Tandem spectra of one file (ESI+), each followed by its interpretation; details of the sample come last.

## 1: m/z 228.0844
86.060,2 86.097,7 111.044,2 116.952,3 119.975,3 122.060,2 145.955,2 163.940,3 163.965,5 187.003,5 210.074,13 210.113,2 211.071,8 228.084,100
Ion formula probably C8H15NNaO5+. RT = 51 s

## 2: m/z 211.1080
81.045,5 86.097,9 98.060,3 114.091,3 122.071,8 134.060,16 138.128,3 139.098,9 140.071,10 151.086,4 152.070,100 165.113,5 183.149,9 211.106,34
[M+H]+ of C10H14N2O3; best candidate, uncertain: CC(=O)NCc1c(CO)cnc(C)c1O. RT = 52 s.
Peaks:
  m/z 81.045 C4H5N2+ (C6H10O3 lost)
  m/z 86.097 C5H12N+ (C5H3NO3 lost)
  m/z 134.060 C8H8NO+ (C2H7NO2 lost)
  m/z 140.071 C7H10NO2+ (C3H5NO lost)
  m/z 152.070 C8H10NO2+ (C2H5NO lost)
  m/z 211.106 precursor
Candidates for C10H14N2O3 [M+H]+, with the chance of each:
  CC(=O)NCc1c(CO)cnc(C)c1O 0.58
  CC(=O)NCc1c(C)cc(C)n(O)c1=O 0.04
  none of these 0.38

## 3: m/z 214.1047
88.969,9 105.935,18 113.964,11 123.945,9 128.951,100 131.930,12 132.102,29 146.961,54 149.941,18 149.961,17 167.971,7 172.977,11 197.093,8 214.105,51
Ion formula probably C8H17NNaO4+. Much of the strong signal is not assigned to this ion. RT = 53 s

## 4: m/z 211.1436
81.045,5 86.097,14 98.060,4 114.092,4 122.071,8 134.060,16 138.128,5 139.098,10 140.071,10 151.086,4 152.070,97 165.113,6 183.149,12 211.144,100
[M+H]+ of C11H18N2O2; a weak lead is Cyclo(proline-leucine), CC(C)CC1NC(=O)C2CCCN2C1=O or something close to it. RT = 53 s.
Peaks:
  m/z 81.045 C4H5N2+ (C7H14O2 lost)
  m/z 86.097 C5H12N+ (C6H7NO2 lost)
  m/z 114.092 C6H12NO+ (C5H7NO lost)
  m/z 134.060 C8H8NO+ (C3H11NO lost)
  m/z 138.128 C9H16N+ (C2H3NO2 lost)
  m/z 140.071 C7H10NO2+ (C4H9N lost)
  m/z 152.070 C8H10NO2+ (C3H9N lost)
  m/z 183.149 C10H19N2O+ (CO lost)
  m/z 211.144 precursor
Candidates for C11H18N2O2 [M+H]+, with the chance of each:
  Cyclo(proline-leucine), CC(C)CC1NC(=O)C2CCCN2C1=O 0.35
  none of these 0.65

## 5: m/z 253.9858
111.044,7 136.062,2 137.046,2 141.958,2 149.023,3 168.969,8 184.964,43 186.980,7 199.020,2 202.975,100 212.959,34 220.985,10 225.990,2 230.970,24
Likely inorganic or metal-containing ion. RT = 53 s

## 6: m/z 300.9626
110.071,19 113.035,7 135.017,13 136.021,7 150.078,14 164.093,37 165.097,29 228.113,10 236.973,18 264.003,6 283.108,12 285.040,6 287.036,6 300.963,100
No confident match or formula. RT = 54 s

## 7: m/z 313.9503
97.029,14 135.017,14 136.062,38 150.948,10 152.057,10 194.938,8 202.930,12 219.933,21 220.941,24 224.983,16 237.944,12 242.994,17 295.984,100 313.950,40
Likely iron adduct ion: FeC8H7N4O4Cl+. RT = 54 s

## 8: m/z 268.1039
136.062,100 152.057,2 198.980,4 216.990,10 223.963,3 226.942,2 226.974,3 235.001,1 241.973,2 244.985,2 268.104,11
[M+H]+ of C10H13N5O4; a weak lead is Adenosine, Nc1ncnc2c1ncn2C1OC(CO)C(O)C1O or something close to it. A better scan would help confirm this. RT = 59 s.
Peaks:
  m/z 136.062 C5H6N5+ (C5H8O4 lost)
  m/z 268.104 precursor
Candidates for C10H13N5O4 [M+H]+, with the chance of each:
  Adenosine, Nc1ncnc2c1ncn2C1OC(CO)C(O)C1O 0.24
  2-(hydroxymethyl)-5-(2-imino-1H-purin-9-yl)oxolane-3,4-diol, N=c1nc2c(c[nH]1)ncn2C1OC(CO)C(O)C1O 0.03
  2-(6-aminopurin-9-yl)oxane-3,4,5-triol, Nc1ncnc2c1ncn2C1OCC(O)C(O)C1O 0.03
  none of these 0.70

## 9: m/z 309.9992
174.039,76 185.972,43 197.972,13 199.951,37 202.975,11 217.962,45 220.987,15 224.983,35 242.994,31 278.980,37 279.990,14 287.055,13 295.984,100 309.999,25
Likely inorganic or metal-containing ion. RT = 59 s

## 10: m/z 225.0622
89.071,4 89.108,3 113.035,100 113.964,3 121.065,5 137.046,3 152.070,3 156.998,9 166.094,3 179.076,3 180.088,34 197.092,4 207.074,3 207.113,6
Ion formula probably C8H9N4O4+. RT = 60 s.
Peaks:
  m/z 113.035 C4H5N2O2+ (C4H4N2O2 lost)

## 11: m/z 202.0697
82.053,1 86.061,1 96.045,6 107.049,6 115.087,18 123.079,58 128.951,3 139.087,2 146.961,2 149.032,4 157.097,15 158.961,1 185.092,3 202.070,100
Fragments with one fitting formula: 96.045 C5H6NO+. RT = 60 s

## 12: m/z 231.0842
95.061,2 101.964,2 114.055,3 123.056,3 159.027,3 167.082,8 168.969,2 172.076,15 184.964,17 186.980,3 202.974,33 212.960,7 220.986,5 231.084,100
Fragments with one fitting formula: 167.082 C8H11N2O2+, 123.056 C6H7N2O+, 114.055 C5H8NO2+. RT = 61 s

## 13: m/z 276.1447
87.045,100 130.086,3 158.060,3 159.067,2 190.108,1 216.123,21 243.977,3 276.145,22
[M+H]+ of C12H21NO6, probably 2-[bis(2-acetyloxyethyl)amino]ethyl acetate, CC(=O)OCCN(CCOC(C)=O)CCOC(C)=O. Class: Carboxylic acids and derivatives. RT = 62 s.
Peaks:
  m/z 87.045 C4H7O2+ (C8H15NO4 lost)
  m/z 216.123 C10H18NO4+ (C2H4O2 lost)
  m/z 276.145 precursor
Candidates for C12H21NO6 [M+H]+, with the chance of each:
  2-[bis(2-acetyloxyethyl)amino]ethyl acetate, CC(=O)OCCN(CCOC(C)=O)CCOC(C)=O 0.76
  none of these 0.24

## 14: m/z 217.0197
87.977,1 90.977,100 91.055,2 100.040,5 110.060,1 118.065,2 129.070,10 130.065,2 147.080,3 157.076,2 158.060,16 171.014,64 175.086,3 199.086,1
Neutral losses: CH2O2 to 171.014. RT = 62 s

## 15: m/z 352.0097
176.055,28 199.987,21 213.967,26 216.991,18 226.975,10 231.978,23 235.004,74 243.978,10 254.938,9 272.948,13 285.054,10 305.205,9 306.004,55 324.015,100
Formula candidates: C9H12N3O8P2+ 0.50; C11H12Cl2N3O6+ 0.23. Neutral losses: CO to 324.015, CH2O2 to 306.004. RT = 64 s

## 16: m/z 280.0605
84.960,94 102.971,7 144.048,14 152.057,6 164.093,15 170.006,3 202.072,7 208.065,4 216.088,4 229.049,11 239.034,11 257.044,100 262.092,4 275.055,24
Likely calcium adduct ion: CaC10H14N3O4+. RT = 64 s

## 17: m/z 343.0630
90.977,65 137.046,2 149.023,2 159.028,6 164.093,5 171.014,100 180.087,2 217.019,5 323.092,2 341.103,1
Formula candidates: C12H16N4O4PS+ 0.11. RT = 65 s

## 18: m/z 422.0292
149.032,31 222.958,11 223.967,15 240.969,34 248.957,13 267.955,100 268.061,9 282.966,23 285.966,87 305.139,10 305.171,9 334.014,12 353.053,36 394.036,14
Likely inorganic or metal-containing ion. RT = 65 s

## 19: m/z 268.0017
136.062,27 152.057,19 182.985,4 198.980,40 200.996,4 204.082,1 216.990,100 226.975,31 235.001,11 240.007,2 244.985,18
Ion formula probably C11H7ClNO5+. RT = 65 s

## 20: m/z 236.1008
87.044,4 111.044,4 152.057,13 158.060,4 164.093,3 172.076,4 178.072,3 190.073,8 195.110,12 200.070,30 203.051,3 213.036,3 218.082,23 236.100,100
Fragments with one fitting formula: 164.093 C7H10N5+, 111.044 C6H7O2+, 87.044 C4H7O2+. RT = 67 s

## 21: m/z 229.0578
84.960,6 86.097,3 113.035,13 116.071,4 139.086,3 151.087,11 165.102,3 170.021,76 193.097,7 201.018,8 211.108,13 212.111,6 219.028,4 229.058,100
Fragments with one fitting formula: 113.035 C4H5N2O2+. RT = 70 s

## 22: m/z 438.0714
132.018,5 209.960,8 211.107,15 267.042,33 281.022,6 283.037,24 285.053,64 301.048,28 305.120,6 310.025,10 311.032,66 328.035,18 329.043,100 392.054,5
Not annotated. RT = 73 s

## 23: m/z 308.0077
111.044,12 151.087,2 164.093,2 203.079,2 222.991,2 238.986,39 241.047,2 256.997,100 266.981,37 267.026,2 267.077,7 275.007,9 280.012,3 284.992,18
Formula candidates: C9H10NO9S+ 0.11. Fragments with one fitting formula: 111.044 C6H7O2+. RT = 75 s

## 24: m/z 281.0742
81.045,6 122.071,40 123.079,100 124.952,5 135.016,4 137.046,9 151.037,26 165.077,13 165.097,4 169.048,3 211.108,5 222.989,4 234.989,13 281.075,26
Fragments with one fitting formula: 137.046 C5H5N4O+, 122.071 C6H8N3+, 81.045 C4H5N2+. RT = 75 s

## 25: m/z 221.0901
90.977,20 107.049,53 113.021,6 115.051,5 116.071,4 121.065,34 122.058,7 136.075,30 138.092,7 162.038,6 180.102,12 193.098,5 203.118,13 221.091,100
Fragments with one fitting formula: 138.092 C8H12NO+, 121.065 C8H9O+, 116.071 C5H10NO2+, 115.051 C4H7N2O2+, 107.049 C7H7O+. RT = 77 s

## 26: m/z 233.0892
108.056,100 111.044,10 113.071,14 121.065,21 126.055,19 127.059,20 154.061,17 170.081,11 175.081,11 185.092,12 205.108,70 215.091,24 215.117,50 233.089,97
Likely formula C10H14N2O3 ([M+Na]+, ion C10H14N2NaO3+). Class: Carboxylic acids and derivatives. Another ion of the same compound would help confirm this. RT = 78 s.
Peaks:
  m/z 108.056 C7H8O+•
  m/z 111.044 C6H7O2+ (C4H7N2NaO lost)
  m/z 113.071 C5H9N2O+ (C5H5NaO2 lost)
  m/z 121.065 C8H9O+ (C2H5N2NaO2 lost)
  m/z 126.055 C6H8NO2+ (C4H6NNaO lost)
  m/z 170.081 C8H12NO3+ (C2H2NNa lost)
  m/z 185.092 C8H13N2O3+ (C2HNa lost)
  m/z 233.089 precursor

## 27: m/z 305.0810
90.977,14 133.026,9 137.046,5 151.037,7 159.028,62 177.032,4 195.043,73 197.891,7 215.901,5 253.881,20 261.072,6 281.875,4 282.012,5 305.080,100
Ion formula probably C19H13O4+. RT = 78 s

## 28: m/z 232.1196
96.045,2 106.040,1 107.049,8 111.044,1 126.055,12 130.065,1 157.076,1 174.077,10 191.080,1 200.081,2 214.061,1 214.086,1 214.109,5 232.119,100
Neutral losses: H2O to 214.109. Fragments with one fitting formula: 157.076 C10H9N2+, 126.055 C6H8NO2+, 96.045 C5H6NO+. RT = 82 s

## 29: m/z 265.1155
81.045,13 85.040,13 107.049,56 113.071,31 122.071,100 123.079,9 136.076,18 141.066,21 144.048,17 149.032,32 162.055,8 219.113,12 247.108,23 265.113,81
Fragments with one fitting formula: 141.066 C6H9N2O2+, 136.076 C8H10NO+, 122.071 C6H8N3+, 113.071 C5H9N2O+, 107.049 C7H7O+, 85.040 C3H5N2O+, 81.045 C4H5N2+. Often a marker: 136.076 (tyrosine immonium); isomers are possible. RT = 85 s

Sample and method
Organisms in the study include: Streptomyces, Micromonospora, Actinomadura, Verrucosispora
MS platform: Q Exactive
Study design: Marine actinomycete strains isolated from sediments were cultured under identical conditions and their ethyl acetate crude extracts profiled by untargeted LC-MS/MS. The study compares metabolite profiles across strains and genera to assess the influence of taxonomy.
Time: 7 days
Medium: medium A1
Extract: ethyl acetate
Method: Q Exactive, C18, positive mode
Strain: PTE-021
Material: bacterial culture crude extract
Data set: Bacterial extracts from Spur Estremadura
